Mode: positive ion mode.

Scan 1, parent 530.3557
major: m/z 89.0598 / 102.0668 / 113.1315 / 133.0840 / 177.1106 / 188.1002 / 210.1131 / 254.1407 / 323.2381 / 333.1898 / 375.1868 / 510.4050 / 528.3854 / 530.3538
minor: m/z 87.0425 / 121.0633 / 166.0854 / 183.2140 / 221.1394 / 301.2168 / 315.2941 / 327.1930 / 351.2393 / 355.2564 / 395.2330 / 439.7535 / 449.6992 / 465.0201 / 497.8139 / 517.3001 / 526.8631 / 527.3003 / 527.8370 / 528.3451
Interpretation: Fragments with one fitting formula: 113.1315 C8H17+, 89.0598 C4H9O2+, 87.0425 C4H7O2+. Commonly read as 89.0598 (polyethylene glycol unit), though other structures fit. Observed at 405 s.

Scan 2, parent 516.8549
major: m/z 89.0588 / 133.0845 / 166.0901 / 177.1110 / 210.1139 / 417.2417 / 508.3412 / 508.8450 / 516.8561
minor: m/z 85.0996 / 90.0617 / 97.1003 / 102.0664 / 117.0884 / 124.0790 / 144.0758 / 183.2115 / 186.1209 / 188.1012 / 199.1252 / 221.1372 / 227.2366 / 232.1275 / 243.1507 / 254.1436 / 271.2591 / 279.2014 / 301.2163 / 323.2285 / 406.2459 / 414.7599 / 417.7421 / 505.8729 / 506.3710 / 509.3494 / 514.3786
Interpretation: Fragments with one fitting formula: 97.1003 C7H13+, 89.0588 C4H9O2+, 85.0996 C6H13+. Commonly read as 89.0588 (polyethylene glycol unit), though other structures fit. Observed at 406 s.

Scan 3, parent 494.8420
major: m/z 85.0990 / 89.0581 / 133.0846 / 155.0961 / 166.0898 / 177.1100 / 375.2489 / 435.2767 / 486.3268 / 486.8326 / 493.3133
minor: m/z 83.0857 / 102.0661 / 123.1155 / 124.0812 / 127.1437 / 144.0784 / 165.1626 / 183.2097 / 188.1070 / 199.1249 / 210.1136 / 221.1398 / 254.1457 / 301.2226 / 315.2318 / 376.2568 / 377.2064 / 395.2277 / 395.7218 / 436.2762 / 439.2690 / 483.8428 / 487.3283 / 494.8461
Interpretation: Fragments with one fitting formula: 89.0581 C4H9O2+, 85.0990 C6H13+, 83.0857 C6H11+. Commonly read as 89.0581 (polyethylene glycol unit), though other structures fit. Observed at 406 s.

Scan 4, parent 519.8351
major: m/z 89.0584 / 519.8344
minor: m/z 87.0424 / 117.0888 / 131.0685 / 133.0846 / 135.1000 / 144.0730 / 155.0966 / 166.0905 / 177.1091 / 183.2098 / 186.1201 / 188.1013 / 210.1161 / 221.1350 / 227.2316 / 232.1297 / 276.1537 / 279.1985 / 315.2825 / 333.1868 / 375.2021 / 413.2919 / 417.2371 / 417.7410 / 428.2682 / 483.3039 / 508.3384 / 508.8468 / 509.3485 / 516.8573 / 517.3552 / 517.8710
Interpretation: Fragments with one fitting formula: 135.1000 C6H15O3+, 89.0584 C4H9O2+, 87.0424 C4H7O2+. Commonly read as 89.0584 (polyethylene glycol unit), though other structures fit. Observed at 406 s.

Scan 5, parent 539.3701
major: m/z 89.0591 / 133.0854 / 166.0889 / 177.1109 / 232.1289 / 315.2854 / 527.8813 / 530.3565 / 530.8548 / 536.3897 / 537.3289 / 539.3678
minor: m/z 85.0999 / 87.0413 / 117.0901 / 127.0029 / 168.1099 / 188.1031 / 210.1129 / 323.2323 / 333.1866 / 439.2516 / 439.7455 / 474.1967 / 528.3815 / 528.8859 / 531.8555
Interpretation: Fragments with one fitting formula: 89.0591 C4H9O2+, 85.0999 C6H13+. Commonly read as 89.0591 (polyethylene glycol unit), though other structures fit. Observed at 406 s.

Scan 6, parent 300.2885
major: m/z 300.2878 [C18H38NO2+ (precursor)]
minor: m/z 81.0655 / 85.0998 [C6H13+] / 95.0819 / 96.0918 / 109.1057 / 112.1220 / 135.1150 [C10H15+] / 166.1557 / 193.1990 / 214.1227 / 221.2260 [C16H29+ (C2H9NO2 lost)] / 240.2728 / 244.2553 / 258.2773 [C16H36NO+ (C2H2O lost)] / 262.1230 / 281.2392 / 282.2757 [C18H36NO+ (H2O lost)] / 283.1736 / 283.1922 / 283.2702 / 284.2670 / 298.3535
Interpretation: Tentative composition C18H38NO2+. (p = 0.87). Observed at 407 s.

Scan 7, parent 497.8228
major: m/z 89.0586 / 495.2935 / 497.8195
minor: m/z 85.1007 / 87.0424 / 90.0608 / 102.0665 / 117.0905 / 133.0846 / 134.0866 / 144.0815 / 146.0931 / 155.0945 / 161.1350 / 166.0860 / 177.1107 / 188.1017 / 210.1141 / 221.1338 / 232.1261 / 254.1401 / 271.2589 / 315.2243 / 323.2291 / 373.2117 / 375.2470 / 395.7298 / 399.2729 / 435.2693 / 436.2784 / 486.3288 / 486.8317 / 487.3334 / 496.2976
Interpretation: Fragments with one fitting formula: 89.0586 C4H9O2+, 85.1007 C6H13+. Commonly read as 89.0586 (polyethylene glycol unit), though other structures fit. Observed at 407 s.

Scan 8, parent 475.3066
major: m/z 475.3075 [C28H43O6+ (precursor)]
minor: m/z 85.1000 [C6H13+] / 89.0583 / 97.0988 [C7H13+] / 102.0675 / 124.0777 / 127.1477 [C9H19+] / 133.0845 / 144.0765 / 155.0992 / 166.0883 / 177.1100 / 183.2088 [C13H27+] / 188.1030 / 199.1236 / 210.1149 / 221.1317 [C17H17+] / 232.1278 / 233.2254 [C17H29+] / 254.1419 / 276.1582 / 279.2075 [C21H27+] / 293.2437 [C19H33O2+] / 298.1653 / 333.1915 / 353.2722 / 363.1743 [C20H27O6+] / 373.2158 [C26H29O2+] / 373.7170 / 377.2156 / 464.3149 / 464.8181 / 472.8304 / 473.3345
Interpretation: Tentative composition C28H43O6+. A better scan would help confirm this. (p = 0.80). Observed at 408 s.

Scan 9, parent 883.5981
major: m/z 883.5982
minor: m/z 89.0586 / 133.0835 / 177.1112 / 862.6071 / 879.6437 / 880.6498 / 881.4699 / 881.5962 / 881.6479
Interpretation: Tentative composition C43H88NaO16+. This ion alone may not settle the call. Observed at 409 s.

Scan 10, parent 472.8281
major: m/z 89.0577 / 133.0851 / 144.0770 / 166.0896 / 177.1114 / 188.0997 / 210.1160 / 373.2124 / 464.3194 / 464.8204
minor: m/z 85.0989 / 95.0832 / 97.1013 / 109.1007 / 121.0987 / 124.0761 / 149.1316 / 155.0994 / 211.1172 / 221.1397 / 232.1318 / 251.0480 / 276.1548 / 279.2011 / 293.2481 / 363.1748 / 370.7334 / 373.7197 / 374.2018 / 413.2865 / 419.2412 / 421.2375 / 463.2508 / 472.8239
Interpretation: Fragments with one fitting formula: 97.1013 C7H13+, 89.0577 C4H9O2+, 85.0989 C6H13+. Commonly read as 89.0577 (polyethylene glycol unit), though other structures fit. Observed at 409 s.

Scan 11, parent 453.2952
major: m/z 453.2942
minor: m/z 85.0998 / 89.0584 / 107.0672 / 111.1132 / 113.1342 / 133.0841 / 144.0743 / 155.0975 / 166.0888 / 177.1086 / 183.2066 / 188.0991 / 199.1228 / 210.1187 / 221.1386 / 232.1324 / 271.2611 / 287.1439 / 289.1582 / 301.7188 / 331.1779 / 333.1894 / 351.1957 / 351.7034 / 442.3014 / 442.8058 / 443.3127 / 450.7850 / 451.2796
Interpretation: Fragments with one fitting formula: 89.0584 C4H9O2+, 85.0998 C6H13+. Commonly read as 89.0584 (polyethylene glycol unit), though other structures fit. Observed at 409 s.

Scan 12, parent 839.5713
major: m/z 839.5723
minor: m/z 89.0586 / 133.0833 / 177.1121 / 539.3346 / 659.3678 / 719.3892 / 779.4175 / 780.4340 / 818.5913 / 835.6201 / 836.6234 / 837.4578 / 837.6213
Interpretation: Tentative composition C41H84NaO15+. This ion alone may not settle the call. Observed at 409 s.

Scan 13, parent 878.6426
major: m/z 89.0585 [C4H9O2+] / 133.0850 [C6H13O3+] / 878.6432 [C43H92NO16+ (precursor)]
minor: m/z 85.1000 [C6H13+] / 87.0426 [C4H7O2+] / 113.1329 [C8H17+] / 117.0837 / 125.1276 / 131.0689 [C6H11O3+] / 175.0951 [C8H15O4+] / 177.1108 [C8H17O4+] / 195.1200 [C8H19O5+] / 201.1671 / 210.0839 / 214.1746 / 221.1321 [C17H17+] / 227.2317 / 247.2051 [C17H27O+] / 261.1773 / 271.2596 [C17H35O2+] / 271.2843 / 315.2834 [C19H39O3+] / 381.2277 / 485.2948 / 529.3264 / 667.8353 / 672.3905 / 739.0759 / 796.1878 / 817.6052 / 858.1370 / 861.5986 / 862.6235 / 875.5622
Interpretation: Tentative composition C43H92NO16+. A better scan would help confirm this. (p = 0.71). Observed at 410 s.
Chance of each structure for C43H88O16 [M+NH4]+: CCCCCCCCCCCCCOCCOCCOCCOCCOCCOCCOCCOCCOCCOCCOCCOCCOCCOCCOCCO 0.19; none of these 0.81

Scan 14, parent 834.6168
major: m/z 834.6173 [C41H88NO15+ (precursor)]
minor: m/z 85.1011 [C6H13+] / 87.0439 [C4H7O2+] / 89.0582 [C4H9O2+] / 111.1156 [C8H15+] / 113.1310 [C8H17+] / 117.0897 [C6H13O2+] / 127.1473 [C9H19+] / 133.0844 [C6H13O3+] / 134.0881 / 141.1708 / 161.1171 [C8H17O3+] / 175.0949 [C8H15O4+] / 177.1112 [C8H17O4+] / 183.2091 [C13H27+] / 219.1204 [C10H19O5+] / 221.1349 [C10H21O5+] / 227.2379 [C15H31O+] / 247.1556 / 265.1626 [C12H25O6+] / 271.2471 / 272.2673 / 315.2887 [C19H39O3+] / 397.3113 [C27H41O2+] / 457.3291 [C29H45O4+] / 517.3533 / 539.3418 / 599.3431 / 719.3961 / 777.4552 / 779.4161 / 817.5994 / 818.5993 / 830.5286 / 831.5180 / 832.5005
Interpretation: Tentative composition C41H88NO15+. (p = 0.68). Observed at 411 s.
Chance of each structure for C41H84O15 [M+NH4]+: CCCCCCCCCCCCCOCCOCCOCCOCCOCCOCCOCCOCCOCCOCCOCCOCCOCCOCCO 0.32; CC(C)CCCCCCCCCCOCCOCCOCCOCCOCCOCCOCCOCCOCCOCCOCCOCCOCCOCCO 0.05; none of these 0.63

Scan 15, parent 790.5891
major: m/z 790.5877 [C39H84NO14+ (precursor)]
minor: m/z 85.0990 [C6H13+] / 87.0421 [C4H7O2+] / 89.0582 [C4H9O2+] / 90.0625 / 99.1172 [C7H15+] / 113.1310 [C8H17+] / 117.0887 [C6H13O2+] / 127.1483 [C9H19+] / 128.1479 / 131.0690 [C6H11O3+] / 133.0847 [C6H13O3+] / 134.0892 / 135.0969 / 161.1135 / 175.0965 [C8H15O4+] / 177.1104 [C8H17O4+] / 179.1253 [C8H19O4+] / 183.2095 [C13H27+] / 221.1346 [C10H21O5+] / 227.2428 / 231.1827 / 251.1847 / 309.2596 / 315.2857 [C19H39O3+] / 661.7321 / 673.4025 / 729.4111 / 733.3974 / 773.5610 [C39H81O14+ (NH3 lost)] / 774.5576 [C38H80NO14+ (CH4 lost)] / 775.5557 / 786.5156 / 787.4837 / 788.5055 / 788.7922
Interpretation: Likely formula C39H80O14 ([M+NH4]+, ion C39H84NO14+). Likely class: Organooxygen compounds. (p = 0.89). Observed at 412 s.
Chance of each structure for C39H80O14 [M+NH4]+: CCCCCCCCCCCCCOCCOCCOCCOCCOCCOCCOCCOCCOCCOCCOCCOCCOCCO 0.37; CC(C)CCCCCCCCCCOCCOCCOCCOCCOCCOCCOCCOCCOCCOCCOCCOCCOCCO 0.06; none of these 0.57

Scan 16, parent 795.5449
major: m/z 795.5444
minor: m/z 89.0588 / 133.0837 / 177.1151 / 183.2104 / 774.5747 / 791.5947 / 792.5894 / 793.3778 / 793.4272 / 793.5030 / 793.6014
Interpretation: The ion is C39H80NaO14+. This ion alone may not settle the call. Observed at 413 s.

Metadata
Species: Homo sapiens
MS platform: maXis impact HD
This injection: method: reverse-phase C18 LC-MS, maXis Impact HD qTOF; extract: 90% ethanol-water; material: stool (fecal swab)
Project: American Gut Phase 1 - Metabolomics
